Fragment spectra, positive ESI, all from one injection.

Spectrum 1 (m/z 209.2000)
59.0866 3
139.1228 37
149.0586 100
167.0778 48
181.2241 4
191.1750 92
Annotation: Likely siloxane background ion. This scan alone may not settle the call. (p = 0.93). Eluted at 30.6 min.

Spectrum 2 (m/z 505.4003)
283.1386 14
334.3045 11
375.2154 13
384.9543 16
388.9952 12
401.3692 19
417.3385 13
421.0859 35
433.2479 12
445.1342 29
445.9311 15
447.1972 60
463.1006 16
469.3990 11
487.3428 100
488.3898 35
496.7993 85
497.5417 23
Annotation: Ion formula probably C30H53N2O4+. This scan alone may not settle the call. Much of the strong signal is not assigned to this ion. Eluted at 30.6 min.

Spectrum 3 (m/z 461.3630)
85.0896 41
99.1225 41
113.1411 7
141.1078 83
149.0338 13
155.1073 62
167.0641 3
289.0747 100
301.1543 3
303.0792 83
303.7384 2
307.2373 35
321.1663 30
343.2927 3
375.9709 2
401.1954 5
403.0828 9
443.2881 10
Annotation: Ion formula probably C29H49O4+. This ion alone may not settle the call. Much of the strong signal is not assigned to this ion. Eluted at 30.7 min.

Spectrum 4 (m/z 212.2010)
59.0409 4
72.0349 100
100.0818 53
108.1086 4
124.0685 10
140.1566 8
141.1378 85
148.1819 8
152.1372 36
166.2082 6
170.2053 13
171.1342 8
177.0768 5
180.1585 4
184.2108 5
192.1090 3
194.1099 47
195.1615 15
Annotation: Ion formula probably C13H26NO+. Much of the strong signal is not assigned to this ion. Eluted at 30.7 min.

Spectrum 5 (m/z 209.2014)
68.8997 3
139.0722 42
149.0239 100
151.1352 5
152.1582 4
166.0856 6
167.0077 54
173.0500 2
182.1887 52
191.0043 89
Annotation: Likely siloxane background ion. This scan alone may not settle the call. (p = 0.93). Eluted at 30.8 min.

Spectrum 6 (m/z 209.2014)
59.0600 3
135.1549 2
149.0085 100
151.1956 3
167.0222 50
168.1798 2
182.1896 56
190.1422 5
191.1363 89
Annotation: Likely siloxane background ion. This scan alone may not settle the call. (p = 0.93). Eluted at 31.1 min.

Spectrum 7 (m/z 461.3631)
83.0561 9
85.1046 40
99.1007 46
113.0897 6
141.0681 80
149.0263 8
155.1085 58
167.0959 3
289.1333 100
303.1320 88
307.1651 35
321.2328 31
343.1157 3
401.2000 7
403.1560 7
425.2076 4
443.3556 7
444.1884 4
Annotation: Ion formula probably C29H49O4+. This ion alone may not settle the call. Much of the strong signal is not assigned to this ion. Eluted at 31.2 min.

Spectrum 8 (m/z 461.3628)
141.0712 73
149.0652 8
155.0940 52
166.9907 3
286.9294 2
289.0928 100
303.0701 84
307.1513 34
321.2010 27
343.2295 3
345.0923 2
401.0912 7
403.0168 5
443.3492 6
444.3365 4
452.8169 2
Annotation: Ion formula probably C29H49O4+. This ion alone may not settle the call. Much of the strong signal is not assigned to this ion. Eluted at 31.4 min.

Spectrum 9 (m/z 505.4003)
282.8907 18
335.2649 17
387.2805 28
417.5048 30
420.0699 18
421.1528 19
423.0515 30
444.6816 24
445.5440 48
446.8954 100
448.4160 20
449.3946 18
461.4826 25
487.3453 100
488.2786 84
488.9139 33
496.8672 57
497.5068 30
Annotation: Ion formula probably C30H53N2O4+. This scan alone may not settle the call. Much of the strong signal is not assigned to this ion. Eluted at 31.7 min.

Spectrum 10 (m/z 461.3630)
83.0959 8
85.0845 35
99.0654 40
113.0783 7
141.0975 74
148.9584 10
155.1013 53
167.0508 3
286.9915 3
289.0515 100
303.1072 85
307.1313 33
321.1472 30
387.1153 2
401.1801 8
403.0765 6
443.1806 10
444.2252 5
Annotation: Ion formula probably C29H49O4+. This ion alone may not settle the call. Much of the strong signal is not assigned to this ion. Eluted at 31.8 min.

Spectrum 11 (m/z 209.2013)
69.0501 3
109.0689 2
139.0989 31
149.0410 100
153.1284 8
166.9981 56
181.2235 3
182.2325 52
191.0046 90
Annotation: Likely siloxane background ion. This scan alone may not settle the call. (p = 0.93). Eluted at 31.8 min.

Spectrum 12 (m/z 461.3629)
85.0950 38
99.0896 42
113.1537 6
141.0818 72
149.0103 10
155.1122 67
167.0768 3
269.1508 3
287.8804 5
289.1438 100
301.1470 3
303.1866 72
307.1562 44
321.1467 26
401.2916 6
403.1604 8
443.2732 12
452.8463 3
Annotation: Ion formula probably C29H49O4+. This ion alone may not settle the call. Much of the strong signal is not assigned to this ion. Eluted at 31.9 min.

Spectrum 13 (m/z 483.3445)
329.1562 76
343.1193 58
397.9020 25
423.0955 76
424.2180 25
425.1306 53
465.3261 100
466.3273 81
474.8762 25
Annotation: Ion formula probably C29H48NaO4+. This ion alone may not settle the call. Eluted at 31.9 min.

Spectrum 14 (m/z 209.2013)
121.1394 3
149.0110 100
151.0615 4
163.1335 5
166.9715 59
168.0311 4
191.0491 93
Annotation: Ion formula probably C13H25N2+. This scan alone may not settle the call. Much of the strong signal is not assigned to this ion. Eluted at 32.0 min.

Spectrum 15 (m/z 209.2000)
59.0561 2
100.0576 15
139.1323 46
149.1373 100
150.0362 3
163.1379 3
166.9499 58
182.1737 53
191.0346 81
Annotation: Ion formula probably C13H25N2+. This scan alone may not settle the call. Much of the strong signal is not assigned to this ion. Eluted at 32.2 min.

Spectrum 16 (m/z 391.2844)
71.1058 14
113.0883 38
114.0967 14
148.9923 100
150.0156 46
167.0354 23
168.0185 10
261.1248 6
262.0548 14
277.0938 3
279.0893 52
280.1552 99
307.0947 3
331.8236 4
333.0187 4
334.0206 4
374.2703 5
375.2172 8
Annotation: Ion formula probably C24H39O4+. Much of the strong signal is not assigned to this ion. Eluted at 32.3 min.

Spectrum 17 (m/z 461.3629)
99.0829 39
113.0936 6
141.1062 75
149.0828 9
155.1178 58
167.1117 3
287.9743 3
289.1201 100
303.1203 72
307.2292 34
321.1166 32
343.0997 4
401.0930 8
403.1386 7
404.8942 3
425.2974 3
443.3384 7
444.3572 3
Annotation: Ion formula probably C29H49O4+. This scan alone may not settle the call. Much of the strong signal is not assigned to this ion. Eluted at 32.4 min.

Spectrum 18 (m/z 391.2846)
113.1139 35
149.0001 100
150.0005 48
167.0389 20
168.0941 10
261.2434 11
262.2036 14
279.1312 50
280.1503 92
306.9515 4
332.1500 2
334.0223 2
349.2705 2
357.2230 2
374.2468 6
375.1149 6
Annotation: Ion formula probably C24H39O4+. Much of the strong signal is not assigned to this ion. Eluted at 32.5 min.

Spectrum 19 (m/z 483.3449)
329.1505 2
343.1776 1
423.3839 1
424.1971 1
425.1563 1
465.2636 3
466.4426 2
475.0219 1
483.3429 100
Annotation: Ion formula probably C29H48NaO4+. This ion alone may not settle the call. Eluted at 32.5 min.

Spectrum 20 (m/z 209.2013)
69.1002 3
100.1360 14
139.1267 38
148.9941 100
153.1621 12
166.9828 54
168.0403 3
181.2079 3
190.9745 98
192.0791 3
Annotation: Ion formula probably C13H25N2+. This scan alone may not settle the call. Much of the strong signal is not assigned to this ion. Eluted at 32.5 min.

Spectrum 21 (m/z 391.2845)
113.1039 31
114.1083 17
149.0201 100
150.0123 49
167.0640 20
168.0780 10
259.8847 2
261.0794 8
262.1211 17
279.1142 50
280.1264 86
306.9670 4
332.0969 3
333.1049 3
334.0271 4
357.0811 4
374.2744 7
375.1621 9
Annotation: Ion formula probably C24H39O4+. Much of the strong signal is not assigned to this ion. Eluted at 32.8 min.

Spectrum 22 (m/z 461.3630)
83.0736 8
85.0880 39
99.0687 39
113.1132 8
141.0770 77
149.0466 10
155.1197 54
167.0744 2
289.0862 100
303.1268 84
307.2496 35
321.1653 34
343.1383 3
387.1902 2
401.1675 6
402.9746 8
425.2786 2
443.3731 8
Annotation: Ion formula probably C29H49O4+. This scan alone may not settle the call. Much of the strong signal is not assigned to this ion. Eluted at 32.8 min.

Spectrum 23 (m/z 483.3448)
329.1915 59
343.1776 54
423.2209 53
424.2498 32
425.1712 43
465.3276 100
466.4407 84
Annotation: Ion formula probably C29H48NaO4+. This ion alone may not settle the call. Eluted at 32.8 min.

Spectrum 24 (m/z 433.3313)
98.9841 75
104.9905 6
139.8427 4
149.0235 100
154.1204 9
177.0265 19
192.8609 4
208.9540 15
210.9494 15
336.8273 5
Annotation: Ion formula probably C27H45O4+. Eluted at 33.0 min.

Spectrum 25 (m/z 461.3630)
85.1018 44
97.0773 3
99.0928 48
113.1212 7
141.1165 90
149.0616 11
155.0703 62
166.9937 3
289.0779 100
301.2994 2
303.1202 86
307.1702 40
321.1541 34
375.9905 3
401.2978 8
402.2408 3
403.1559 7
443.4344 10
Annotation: Fragments with one fitting formula: 99.0928 C5H11N2+, 85.1018 C6H13+. Formula: undetermined. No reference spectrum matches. Eluted at 33.1 min.

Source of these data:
MS platform: LTQ Velos ETD
Study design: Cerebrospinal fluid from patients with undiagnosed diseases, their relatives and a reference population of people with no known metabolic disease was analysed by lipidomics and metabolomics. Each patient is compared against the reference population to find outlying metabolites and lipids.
Run type: blank
Method: LC-MS/MS lipidomics, positive mode
Project: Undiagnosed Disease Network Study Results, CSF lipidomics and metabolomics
